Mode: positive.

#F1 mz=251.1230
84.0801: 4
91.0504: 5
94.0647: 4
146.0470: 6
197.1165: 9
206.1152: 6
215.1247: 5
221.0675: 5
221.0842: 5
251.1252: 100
Low-mass fragments fit 84.0801 C5H10N+. Observed at 135 s.

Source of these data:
Organism or sample type: Homo sapiens
Mass spectrometer: maXis
Study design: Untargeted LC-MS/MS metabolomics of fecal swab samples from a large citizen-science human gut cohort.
Material: feces
Extract: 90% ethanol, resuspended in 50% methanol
Title: AmericanGut3K dataset
Keywords: Fecal
Repository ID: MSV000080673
